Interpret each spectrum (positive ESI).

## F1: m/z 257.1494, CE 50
53.9716 7
56.0495 10 C3H6N+
70.0652 18 C4H8N+
84.0806 78 C5H10N+
94.0279 5 C5H4NO+
98.0602 25 C5H8NO+
98.0962 100 C6H12N+
110.0713 35
112.0754 8
126.0553 6 C6H8NO2+
139.0865 30 C7H11N2O+
150.0386 5
156.0771 16
195.1493 9 C11H19N2O+ (loss of CH2O3)
208.2147 6
223.1442 36
238.0541 6
240.1703 8
What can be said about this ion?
C12H21N2O4+; most likely C12H20N2O4 as [M+H]+. No structure assigned. Class: Carboxylic acids and derivatives. This scan alone may not settle the call. (p = 0.71) The spectrum may be mixed. Observed at 816 s.
Ranked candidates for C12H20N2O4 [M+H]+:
0.09 CCC(C)C(NC(=O)CN1CCCC1=O)C(=O)O
0.05 CC(C)CC(NC(=O)C1CCCN1C=O)C(=O)O (in silico)
0.05 CCC(C)C(NC(=O)C1CCCN1C=O)C(=O)O (in silico)
0.03 CC(C)CC(NC(=O)CN1CCCC1=O)C(=O)O
0.78 other

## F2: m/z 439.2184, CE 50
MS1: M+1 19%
70.0650 22 C4H8N+
84.0806 100 C5H10N+
97.9159 10
129.1022 73 C6H13N2O+
136.0758 19 C8H10NO+
163.0414 10
207.0231 10
212.9288 10
298.8857 12
Best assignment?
Tentatively Tyr-Lys-Glu, NCCCCC(NC(=O)C(N)Cc1ccc(O)cc1)C(=O)NC(CCC(=O)O)C(=O)O or a related isomer (C20H30N4O7, [M+H]+). (p = 0.52). Observed at 816 s.
Ranked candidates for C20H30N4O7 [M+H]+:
0.13 Tyr-Lys-Glu, NCCCCC(NC(=O)C(N)Cc1ccc(O)cc1)C(=O)NC(CCC(=O)O)C(=O)O
0.09 Lys-Tyr-Glu, NCCCCC(N)C(=O)NC(Cc1ccc(O)cc1)C(=O)NC(CCC(=O)O)C(=O)O
0.78 other

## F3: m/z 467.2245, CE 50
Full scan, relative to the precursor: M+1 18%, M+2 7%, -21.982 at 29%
62.9635 14
70.0650 100 C4H8N+
84.0443 57 C4H6NO+
84.0808 26 C5H10N+
110.0714 17 C5H8N3+
115.0871 18 C5H11N2O+
136.0762 21 C8H10NO+
175.1196 17 C6H15N4O2+
269.1218 20
304.1605 29 C11H22N5O5+
419.2750 17
460.3585 14
Which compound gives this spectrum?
Tentatively Arg-Glu-Tyr, NC(N)=NCCCC(N)C(=O)NC(CCC(=O)O)C(=O)NC(Cc1ccc(O)cc1)C(=O)O or a related isomer (C20H30N6O7, [M+H]+). Class: Polypeptides. (p = 0.52). Observed at 817 s.
Ranked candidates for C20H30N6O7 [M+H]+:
0.23 Arg-Glu-Tyr, NC(N)=NCCCC(N)C(=O)NC(CCC(=O)O)C(=O)NC(Cc1ccc(O)cc1)C(=O)O
0.03 Glu-Arg-Tyr, NC(N)=NCCCC(NC(=O)C(N)CCC(=O)O)C(=O)NC(Cc1ccc(O)cc1)C(=O)O
0.74 other

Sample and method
Organism or sample type: Escherichia coli
Acquired on: Thermo Orbitrap Exploris 240
Strain: clinical isolate
Material: culture supernatant
Dose: 4x MIC
Time: 2 h
Data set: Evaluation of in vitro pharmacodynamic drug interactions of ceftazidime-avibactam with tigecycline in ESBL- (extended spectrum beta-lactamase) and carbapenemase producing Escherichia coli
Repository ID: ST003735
